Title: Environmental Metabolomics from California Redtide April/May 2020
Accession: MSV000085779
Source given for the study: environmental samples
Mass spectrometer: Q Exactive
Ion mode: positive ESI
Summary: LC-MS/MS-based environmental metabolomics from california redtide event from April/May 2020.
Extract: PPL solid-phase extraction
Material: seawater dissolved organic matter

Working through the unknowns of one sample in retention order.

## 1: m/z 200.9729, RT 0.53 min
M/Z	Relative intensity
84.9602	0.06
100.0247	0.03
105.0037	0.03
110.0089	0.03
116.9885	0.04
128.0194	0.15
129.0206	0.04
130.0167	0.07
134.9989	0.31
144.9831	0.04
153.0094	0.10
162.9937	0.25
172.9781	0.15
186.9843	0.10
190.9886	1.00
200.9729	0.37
Likely calcium adduct ion: CaC8H3NO3+. (p = 0.93)

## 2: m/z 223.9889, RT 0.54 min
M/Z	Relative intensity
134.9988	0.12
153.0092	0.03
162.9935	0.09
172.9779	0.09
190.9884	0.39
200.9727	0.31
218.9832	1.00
Reads as metal adduct ion. (p = 0.58)

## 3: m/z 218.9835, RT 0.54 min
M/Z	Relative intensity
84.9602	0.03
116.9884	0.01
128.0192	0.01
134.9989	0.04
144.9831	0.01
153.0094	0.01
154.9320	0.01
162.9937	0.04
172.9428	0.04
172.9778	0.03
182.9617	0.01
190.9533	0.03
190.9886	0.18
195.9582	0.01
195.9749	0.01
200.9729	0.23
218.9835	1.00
Reads as inorganic or metal-containing ion. (p = 0.80)

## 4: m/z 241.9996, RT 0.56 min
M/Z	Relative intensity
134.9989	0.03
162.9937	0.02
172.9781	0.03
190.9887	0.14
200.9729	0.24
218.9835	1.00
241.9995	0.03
Reads as inorganic or metal-containing ion. (p = 0.80)

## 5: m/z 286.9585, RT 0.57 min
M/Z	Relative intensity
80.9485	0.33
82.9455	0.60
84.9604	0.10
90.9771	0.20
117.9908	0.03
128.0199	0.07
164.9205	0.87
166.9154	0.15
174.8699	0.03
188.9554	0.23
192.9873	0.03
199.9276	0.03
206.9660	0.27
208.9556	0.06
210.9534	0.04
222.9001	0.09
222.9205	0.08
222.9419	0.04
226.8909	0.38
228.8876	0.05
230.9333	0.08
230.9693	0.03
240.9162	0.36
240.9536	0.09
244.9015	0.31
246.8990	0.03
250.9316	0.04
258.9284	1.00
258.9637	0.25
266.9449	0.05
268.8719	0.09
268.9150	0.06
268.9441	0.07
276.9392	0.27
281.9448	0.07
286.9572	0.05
Reads as inorganic or metal-containing ion. (p = 0.80)

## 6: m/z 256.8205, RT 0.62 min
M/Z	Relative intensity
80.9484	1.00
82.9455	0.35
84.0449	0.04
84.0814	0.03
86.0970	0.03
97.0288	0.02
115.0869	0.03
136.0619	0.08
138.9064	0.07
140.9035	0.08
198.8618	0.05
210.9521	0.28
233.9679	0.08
Reads as inorganic or metal-containing ion. (p = 0.80)

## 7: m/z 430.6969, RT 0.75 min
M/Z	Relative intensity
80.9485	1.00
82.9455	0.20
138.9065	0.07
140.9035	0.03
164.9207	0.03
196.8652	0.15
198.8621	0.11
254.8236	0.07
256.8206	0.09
Reads as inorganic or metal-containing ion. (p = 0.80)

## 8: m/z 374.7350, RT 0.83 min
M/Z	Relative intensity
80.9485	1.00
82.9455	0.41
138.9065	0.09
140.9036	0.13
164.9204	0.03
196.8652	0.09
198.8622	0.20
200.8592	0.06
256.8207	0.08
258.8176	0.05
Reads as inorganic or metal-containing ion. (p = 0.80)

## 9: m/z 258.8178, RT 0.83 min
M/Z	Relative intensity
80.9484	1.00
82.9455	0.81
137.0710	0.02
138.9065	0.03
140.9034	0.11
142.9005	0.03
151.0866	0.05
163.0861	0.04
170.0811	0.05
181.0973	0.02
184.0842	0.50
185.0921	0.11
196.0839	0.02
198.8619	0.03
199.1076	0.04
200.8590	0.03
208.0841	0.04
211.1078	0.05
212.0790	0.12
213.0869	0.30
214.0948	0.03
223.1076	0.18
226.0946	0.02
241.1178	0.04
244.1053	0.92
Reads as inorganic or metal-containing ion. This scan alone may not settle the call. (p = 0.78)

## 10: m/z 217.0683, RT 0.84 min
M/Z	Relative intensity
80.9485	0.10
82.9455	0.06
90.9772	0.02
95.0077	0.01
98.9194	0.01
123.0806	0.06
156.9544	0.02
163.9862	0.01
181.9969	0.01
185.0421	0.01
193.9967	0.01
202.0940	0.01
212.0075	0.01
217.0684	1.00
Ion formula probably C7H14NaO6+. This scan alone may not settle the call.

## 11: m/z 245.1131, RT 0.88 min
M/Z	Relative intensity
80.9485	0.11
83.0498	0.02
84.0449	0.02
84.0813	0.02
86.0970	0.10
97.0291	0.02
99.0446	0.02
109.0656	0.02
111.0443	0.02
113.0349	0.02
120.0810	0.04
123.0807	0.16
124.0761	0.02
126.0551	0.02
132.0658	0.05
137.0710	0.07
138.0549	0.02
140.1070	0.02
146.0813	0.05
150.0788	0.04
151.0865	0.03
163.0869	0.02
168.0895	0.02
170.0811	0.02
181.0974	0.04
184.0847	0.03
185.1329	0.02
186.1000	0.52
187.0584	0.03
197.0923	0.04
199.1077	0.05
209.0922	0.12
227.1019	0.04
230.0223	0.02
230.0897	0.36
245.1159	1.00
[M+H]+ of C10H16N2O5, probably Palythine, COC1=C(NCC(=O)O)CC(O)(CO)CC1=N. Class: Carboxylic acids and derivatives. (p = 0.75).
Peak formulas, by exact mass: 245.1159: C10H17N2O5+ (precursor) | 230.0897: C9H14N2O5+• | 209.0922: C10H13N2O3+ (loss of 2 H2O) | 199.1077: C9H15N2O3+ (loss of CH2O2) | 197.0923: C9H13N2O3+ (loss of CH4O2) | 181.0974: C9H13N2O2+ (loss of CH2O2 + H2O) | 170.0811: C8H12NO3+ from *C1=C(OC)C(=N)CC(O)(CO)C1 | 163.0869: C9H11N2O+ (loss of CH6O4) | 151.0865: C8H11N2O+ (loss of C2H6O4) | 146.0813: C6H12NO3+ (loss of C4H5NO2) | 137.0710: C7H9N2O+ | 132.0658: C5H10NO3+ | 120.0810: C8H10N+ | 86.0970: C5H12N+ | 84.0813: C5H10N+
Ranked candidates for C10H16N2O5 [M+H]+: Palythine, COC1=C(NCC(=O)O)CC(O)(CO)CC1=N, p=0.75 | not listed, p=0.25

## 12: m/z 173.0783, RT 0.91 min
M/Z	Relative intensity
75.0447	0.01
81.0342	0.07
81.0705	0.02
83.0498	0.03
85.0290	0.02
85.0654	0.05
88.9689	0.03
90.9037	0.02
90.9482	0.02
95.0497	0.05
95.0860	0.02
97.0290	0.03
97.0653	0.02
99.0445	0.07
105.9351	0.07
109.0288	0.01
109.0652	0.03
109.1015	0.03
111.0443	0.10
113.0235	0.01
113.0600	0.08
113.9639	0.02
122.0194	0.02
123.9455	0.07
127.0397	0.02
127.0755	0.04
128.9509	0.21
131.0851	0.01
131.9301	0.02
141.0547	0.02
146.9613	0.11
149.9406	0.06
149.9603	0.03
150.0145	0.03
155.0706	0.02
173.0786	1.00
Ion formula probably C6H14NaO4+.

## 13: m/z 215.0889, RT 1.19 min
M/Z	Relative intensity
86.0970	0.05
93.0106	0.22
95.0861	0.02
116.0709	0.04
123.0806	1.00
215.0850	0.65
Formula candidates: C8H16NaO5+ (60% of fragment height). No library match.

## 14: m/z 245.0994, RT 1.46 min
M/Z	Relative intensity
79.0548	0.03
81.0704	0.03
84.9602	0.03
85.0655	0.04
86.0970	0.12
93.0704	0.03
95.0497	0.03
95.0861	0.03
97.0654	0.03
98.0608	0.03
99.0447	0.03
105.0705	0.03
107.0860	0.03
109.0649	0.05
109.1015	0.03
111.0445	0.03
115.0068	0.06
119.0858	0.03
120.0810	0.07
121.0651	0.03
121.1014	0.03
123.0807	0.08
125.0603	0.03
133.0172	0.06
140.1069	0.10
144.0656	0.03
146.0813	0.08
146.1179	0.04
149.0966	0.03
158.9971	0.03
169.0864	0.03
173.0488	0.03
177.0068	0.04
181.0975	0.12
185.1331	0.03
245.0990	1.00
By mass alone: 140.1069 C8H14NO+, 121.0651 C8H9O+, 120.0810 C8H10N+, 119.0858 C9H11+, 109.0649 C7H9O+, 107.0860 C8H11+, 105.0705 C8H9+, 95.0861 C7H11+, 95.0497 C6H7O+, 93.0704 C7H9+, 85.0655 C5H9O+, 81.0704 C6H9+, 79.0548 C6H7+. Formula: undetermined. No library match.

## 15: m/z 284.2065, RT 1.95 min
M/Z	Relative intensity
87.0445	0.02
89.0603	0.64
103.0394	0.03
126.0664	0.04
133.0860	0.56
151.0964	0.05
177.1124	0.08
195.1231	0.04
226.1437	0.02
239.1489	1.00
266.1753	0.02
Tentatively 3,6,9,12,15-Pentaoxaheptadecan-1-ol, CCOCCOCCOCCOCCOCCO (C12H26O6, [M+NH4]+). Class: Organooxygen compounds. (p = 0.54).
Peak formulas, by exact mass: 239.1489: C10H23O6+ (loss of C2H7N) | 151.0964: C6H15O4+ | 89.0603: C4H9O2+
Ranked candidates for C12H26O6 [M+NH4]+: 3,6,9,12,15-Pentaoxaheptadecan-1-ol, CCOCCOCCOCCOCCOCCO, p=0.54 | not listed, p=0.46
